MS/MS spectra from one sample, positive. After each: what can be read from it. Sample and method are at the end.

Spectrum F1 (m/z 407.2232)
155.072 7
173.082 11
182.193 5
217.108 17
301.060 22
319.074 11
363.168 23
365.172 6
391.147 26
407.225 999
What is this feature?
Best ion formula, uncertain: C17H36NaO9+. This ion alone may not settle the call. Retention time: 2.5 min.

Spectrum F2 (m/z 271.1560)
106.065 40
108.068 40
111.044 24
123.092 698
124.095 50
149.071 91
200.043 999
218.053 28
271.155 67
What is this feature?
Ion C15H19N4O+, likely [M+H]+ of C15H18N4O; structure open. Some main peaks are unassigned, so the spectrum may be mixed. Retention time: 2.5 min.

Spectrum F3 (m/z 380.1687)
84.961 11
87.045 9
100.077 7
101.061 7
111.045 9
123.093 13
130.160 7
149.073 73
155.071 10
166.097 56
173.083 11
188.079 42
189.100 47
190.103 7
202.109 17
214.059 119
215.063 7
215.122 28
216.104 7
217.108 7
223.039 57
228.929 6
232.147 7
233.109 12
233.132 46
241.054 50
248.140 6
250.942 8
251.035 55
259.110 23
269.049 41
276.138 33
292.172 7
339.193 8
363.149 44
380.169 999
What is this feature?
Ion C18H23N5NaO3+, likely [M+Na]+ of C18H23N5O3; structure open. This ion alone may not settle the call. Estimated probability 0.81. Retention time: 2.5 min.
Peak assignments: 87.045 = C4H7O2+ | 100.077 = C5H10NO+ | 101.061 = C5H9O2+ | 111.045 = C6H7O2+ | 123.093 = C7H11N2+ | 149.073 = C8H9N2O+ | 173.083 = C9H9N4+ | 214.059 = C9H9N3NaO2+ | 216.104 = C13H14NO2+ | 233.109 = C16H13N2+ | 380.169 = precursor

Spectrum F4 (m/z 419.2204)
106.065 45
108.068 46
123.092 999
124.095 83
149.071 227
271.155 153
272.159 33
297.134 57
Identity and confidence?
Tentatively Cc1ccc(NC(=O)NC(C)c2ccccn2)cc1NC(=O)NC(C)c1ccccn1 or a related isomer (C23H26N6O2, [M+H]+). Estimated probability 0.51. Retention time: 2.5 min.
Peak assignments: 106.065 = C7H8N+ | 123.092 = C7H11N2+ | 149.071 = C8H9N2O+ | 271.155 = C15H19N4O+ | 297.134 = C16H17N4O2+

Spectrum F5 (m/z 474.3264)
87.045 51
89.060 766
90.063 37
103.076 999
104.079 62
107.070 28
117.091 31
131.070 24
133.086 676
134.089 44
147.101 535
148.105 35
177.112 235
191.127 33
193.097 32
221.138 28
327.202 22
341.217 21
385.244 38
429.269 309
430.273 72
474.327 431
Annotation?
Ion C21H48NO10+, likely [M+NH4]+ of C21H44O10; structure open. A better scan would help confirm this. Estimated probability 0.91. Retention time: 2.5 min.
Peak assignments: 87.045 = C4H7O2+ | 89.060 = C4H9O2+ | 103.076 = C5H11O2+ | 147.101 = C7H15O3+ | 177.112 = C8H17O4+ | 429.269 = C19H41O10+ (loss of C2H7N) | 474.327 = precursor

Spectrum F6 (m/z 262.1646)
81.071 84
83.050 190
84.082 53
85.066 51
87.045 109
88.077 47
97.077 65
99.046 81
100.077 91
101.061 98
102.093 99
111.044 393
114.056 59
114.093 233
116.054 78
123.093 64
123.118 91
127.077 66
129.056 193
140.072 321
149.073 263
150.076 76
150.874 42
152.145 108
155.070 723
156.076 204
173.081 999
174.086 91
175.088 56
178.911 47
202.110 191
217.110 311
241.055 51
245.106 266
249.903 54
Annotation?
Best ion formula, uncertain: C12H24NO5+. A better scan would help confirm this. Estimated probability 0.87. Retention time: 2.6 min.
Peak assignments: 81.071 = C6H9+ | 83.050 = C5H7O+ | 85.066 = C5H9O+ | 87.045 = C4H7O2+ | 99.046 = C5H7O2+ | 101.061 = C5H9O2+ | 111.044 = C6H7O2+ | 123.118 = C9H15+ | 127.077 = C7H11O2+ | 129.056 = C6H9O3+ | 152.145 = C10H18N+ | 173.081 = C8H13O4+ (loss of C4H11NO) | 202.110 = C9H16NO4+ (loss of C3H8O)

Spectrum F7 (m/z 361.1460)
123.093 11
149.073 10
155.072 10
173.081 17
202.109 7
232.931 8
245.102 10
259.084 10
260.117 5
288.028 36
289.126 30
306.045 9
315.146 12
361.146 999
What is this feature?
Ion C14H26NaO9+, likely [M+Na]+ of C14H26O9; structure open. A better scan would help confirm this. Estimated probability 0.70. Retention time: 2.6 min.
Candidates for C14H26O9 [M+Na]+, with the chance of each: O=C(O)CCOCCOCCOCCOCCOCCC(=O)O (29%) | not listed (71%)
Peak assignments: 259.084 = C11H15O7+ | 315.146 = C13H24NaO7+ (loss of CH2O2) | 361.146 = precursor

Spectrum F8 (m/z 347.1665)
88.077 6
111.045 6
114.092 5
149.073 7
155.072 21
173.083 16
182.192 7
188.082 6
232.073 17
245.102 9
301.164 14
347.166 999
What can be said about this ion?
Ion C14H28NaO8+, likely [M+Na]+ of C14H28O8; structure open. This ion alone may not settle the call. Estimated probability 0.71. Retention time: 2.6 min.
Peak assignments: 111.045 = C6H7O2+ | 301.164 = C13H26NaO6+ (loss of CH2O2) | 347.166 = precursor

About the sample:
Species: Homo sapiens
MS platform: Q Exactive
Preparation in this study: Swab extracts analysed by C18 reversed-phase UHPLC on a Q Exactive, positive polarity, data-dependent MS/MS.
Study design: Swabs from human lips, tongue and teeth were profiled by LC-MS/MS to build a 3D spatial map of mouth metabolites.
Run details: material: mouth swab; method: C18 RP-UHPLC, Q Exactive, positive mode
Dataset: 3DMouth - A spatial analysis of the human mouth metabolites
Keywords: Human, Swab, Mouth, Teeth
